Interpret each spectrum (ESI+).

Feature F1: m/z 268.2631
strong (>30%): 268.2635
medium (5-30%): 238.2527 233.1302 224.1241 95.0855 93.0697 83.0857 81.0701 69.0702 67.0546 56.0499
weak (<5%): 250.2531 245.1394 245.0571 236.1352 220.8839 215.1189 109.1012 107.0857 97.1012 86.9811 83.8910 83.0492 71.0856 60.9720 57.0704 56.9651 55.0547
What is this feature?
Ion formula C17H34NO+; adduct and structure open. Confidence 1.00. tR 4.7 min.
Annotated peaks: 55.0547: C4H7+; 56.0499: C3H6N+; 57.0704: C4H9+; 67.0546: C5H7+; 69.0702: C5H9+; 71.0856: C5H11+; 81.0701: C6H9+; 83.0492: C5H7O+; 83.0857: C6H11+; 93.0697: C7H9+; 95.0855: C7H11+; 97.1012: C7H13+; 107.0857: C8H11+; 109.1012: C8H13+; 238.2527: C16H32N+ loss of CH2O; 250.2531: C17H32N+ loss of H2O; 268.2635: C17H34NO+ (precursor)

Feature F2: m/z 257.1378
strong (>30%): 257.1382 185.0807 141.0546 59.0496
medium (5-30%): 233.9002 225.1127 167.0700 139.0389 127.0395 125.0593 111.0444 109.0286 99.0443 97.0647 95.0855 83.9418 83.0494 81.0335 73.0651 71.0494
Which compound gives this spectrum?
Candidate ion formulas, none certain: C13H21O5+, score 0.83. Top candidate: [M+H]+ of C13H20O5. Under C13H21O5+: main product ions: 225.1127 C12H17O4+, 185.0807 C9H13O4+, 167.0700 C9H11O3+, 141.0546 C7H9O3+, 139.0389 C7H7O3+, 127.0395 C6H7O3+, 125.0593 C7H9O2+, 111.0444 C6H7O2+, 109.0286 C6H5O2+, 99.0443 C5H7O2+, 97.0647 C6H9O+, 95.0855 C7H11+, 83.0494 C5H7O+, 81.0335 C5H5O+, 73.0651 C4H9O+, 71.0494 C4H7O+, 59.0496 C3H7O+. tR 4.8 min.

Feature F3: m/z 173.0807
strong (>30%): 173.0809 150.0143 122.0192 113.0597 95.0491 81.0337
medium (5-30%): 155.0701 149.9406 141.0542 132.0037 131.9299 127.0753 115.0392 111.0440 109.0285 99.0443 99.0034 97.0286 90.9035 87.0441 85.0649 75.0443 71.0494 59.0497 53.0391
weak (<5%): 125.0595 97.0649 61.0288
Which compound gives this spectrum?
Ion formula probably C8H13O4+. Confidence 0.64. tR 5.1 min.
Annotated peaks: 53.0391: C4H5+; 59.0497: C3H7O+; 61.0288: C2H5O2+; 71.0494: C4H7O+; 75.0443: C3H7O2+ loss of C5H6O2; 81.0337: C5H5O+ loss of C3H8O3; 85.0649: C5H9O+ loss of C3H4O3; 87.0441: C4H7O2+ loss of C4H6O2; 95.0491: C6H7O+ loss of C2H6O3; 97.0286: C5H5O2+ loss of C3H8O2; 97.0649: C6H9O+ loss of C2H4O3; 99.0443: C5H7O2+ loss of C3H6O2; 109.0285: C6H5O2+ loss of C2H8O2; 111.0440: C6H7O2+ loss of C2H6O2; 113.0597: C6H9O2+ loss of C2H4O2; 115.0392: C5H7O3+ loss of C3H6O; 125.0595: C7H9O2+ loss of CH4O2; 127.0753: C7H11O2+ loss of CH2O2; 141.0542: C7H9O3+ loss of CH4O; 155.0701: C8H11O3+ loss of H2O; 173.0809: C8H13O4+ (precursor)

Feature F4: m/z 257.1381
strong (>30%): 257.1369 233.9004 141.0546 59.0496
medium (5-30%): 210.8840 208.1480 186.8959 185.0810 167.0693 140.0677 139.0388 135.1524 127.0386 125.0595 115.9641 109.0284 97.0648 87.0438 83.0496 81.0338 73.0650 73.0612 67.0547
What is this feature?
Small ions: 141.0546 C7H9O3+, 139.0388 C7H7O3+, 127.0386 C6H7O3+, 125.0595 C7H9O2+, 109.0284 C6H5O2+, 97.0648 C6H9O+, 87.0438 C4H7O2+, 83.0496 C5H7O+, 81.0338 C5H5O+, 73.0650 C4H9O+, 67.0547 C5H7+, 59.0496 C3H7O+. tR 5.3 min.

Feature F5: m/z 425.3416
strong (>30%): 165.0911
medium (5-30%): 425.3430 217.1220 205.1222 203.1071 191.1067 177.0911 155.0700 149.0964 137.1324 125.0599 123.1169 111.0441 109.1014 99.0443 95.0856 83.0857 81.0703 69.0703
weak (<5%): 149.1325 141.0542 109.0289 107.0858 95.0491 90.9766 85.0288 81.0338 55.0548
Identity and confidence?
Tentatively alpha-Tocotrienol, CC(C)=CCCC(C)=CCCC(C)=CCCC1(C)CCc2c(C)c(O)c(C)c(C)c2O1 (C29H44O2, [M+H]+). Likely class: Prenol lipids. Confidence 0.63. tR 5.4 min.
Candidates for C29H44O2 [M+H]+, with the chance of each: alpha-Tocotrienol, CC(C)=CCCC(C)=CCCC(C)=CCCC1(C)CCc2c(C)c(O)c(C)c(C)c2O1 (0.63); C=CC(=C(C)CCC=C(C)CCCC(C)C)C1(C)CCc2c(C)c(O)c(C)c(C)c2O1 (0.03); something else (0.34)
Annotated peaks: 55.0548: C4H7+; 69.0703: C5H9+; 81.0338: C5H5O+; 81.0703: C6H9+; 83.0857: C6H11+; 85.0288: C4H5O2+; 95.0491: C6H7O+; 95.0856: C7H11+; 99.0443: C5H7O2+; 107.0858: C8H11+; 109.0289: C6H5O2+; 109.1014: C8H13+; 111.0441: C6H7O2+; 123.1169: C9H15+; 125.0599: C7H9O2+; 137.1324: C10H17+; 149.0964: C10H13O+; 149.1325: C11H17+; 165.0911: C10H13O2+; 177.0911: C11H13O2+; 191.1067: C12H15O2+; 203.1071: C13H15O2+; 205.1222: C13H17O2+; 217.1220: C14H17O2+; 425.3430: C29H45O2+ (precursor)

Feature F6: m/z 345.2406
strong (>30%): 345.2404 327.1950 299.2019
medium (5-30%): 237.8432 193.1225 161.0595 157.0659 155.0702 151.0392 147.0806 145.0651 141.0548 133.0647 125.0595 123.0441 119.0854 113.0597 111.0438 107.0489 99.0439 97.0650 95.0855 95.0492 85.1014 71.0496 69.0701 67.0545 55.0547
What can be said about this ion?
Small ions: 155.0702 C8H11O3+, 141.0548 C7H9O3+, 125.0595 C7H9O2+, 123.0441 C7H7O2+, 119.0854 C9H11+, 113.0597 C6H9O2+, 111.0438 C6H7O2+, 107.0489 C7H7O+, 99.0439 C5H7O2+, 97.0650 C6H9O+, 95.0855 C7H11+, 95.0492 C6H7O+, 85.1014 C6H13+, 71.0496 C4H7O+, 69.0701 C5H9+, 67.0545 C5H7+, 55.0547 C4H7+. tR 5.4 min.

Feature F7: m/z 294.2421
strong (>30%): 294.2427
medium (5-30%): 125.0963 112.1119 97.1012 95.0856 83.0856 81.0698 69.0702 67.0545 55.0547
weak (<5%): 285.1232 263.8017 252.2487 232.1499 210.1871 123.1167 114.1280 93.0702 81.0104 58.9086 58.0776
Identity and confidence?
Ion formula probably C18H32NO2+. Confidence 0.85. tR 5.5 min.
Annotated peaks: 55.0547: C4H7+; 67.0545: C5H7+; 69.0702: C5H9+; 81.0698: C6H9+; 83.0856: C6H11+; 93.0702: C7H9+; 95.0856: C7H11+; 97.1012: C7H13+; 112.1119: C7H14N+; 114.1280: C7H16N+; 123.1167: C9H15+; 125.0963: C8H13O+; 294.2427: C18H32NO2+ (precursor)

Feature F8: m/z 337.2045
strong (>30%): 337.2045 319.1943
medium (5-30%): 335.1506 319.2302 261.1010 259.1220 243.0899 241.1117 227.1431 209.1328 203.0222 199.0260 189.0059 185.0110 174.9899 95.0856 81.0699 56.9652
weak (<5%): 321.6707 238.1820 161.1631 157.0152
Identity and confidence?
Neutral losses: H2O to 319.1943. Small ions: 95.0856 C7H11+, 81.0699 C6H9+. tR 5.5 min.

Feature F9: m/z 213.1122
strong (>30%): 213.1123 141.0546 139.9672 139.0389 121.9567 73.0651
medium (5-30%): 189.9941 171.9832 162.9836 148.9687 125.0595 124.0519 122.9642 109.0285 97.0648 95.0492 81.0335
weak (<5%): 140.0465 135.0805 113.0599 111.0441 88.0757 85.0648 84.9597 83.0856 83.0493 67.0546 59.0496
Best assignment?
Ion formula probably C11H17O4+. Confidence 0.70. tR 10.2 min.
Annotated peaks: 73.0651: C4H9O+; 81.0335: C5H5O+; 95.0492: C6H7O+; 97.0648: C6H9O+; 109.0285: C6H5O2+; 124.0519: C7H8O2+•; 125.0595: C7H9O2+ loss of C4H8O2; 139.0389: C7H7O3+ loss of C4H10O; 141.0546: C7H9O3+ loss of C4H8O; 213.1123: C11H17O4+ (precursor)

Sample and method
Sample origin: Homo sapiens
Instrument: Q Exactive
Study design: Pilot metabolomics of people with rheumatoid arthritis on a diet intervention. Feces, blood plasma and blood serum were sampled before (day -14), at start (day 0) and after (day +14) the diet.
Time: day 0 of diet
Treatment: Rox diet
Clinical group: rheumatoid arthritis
Material: feces
Dataset: Pilot Data - Human Rheumatoid arthritis
Accession: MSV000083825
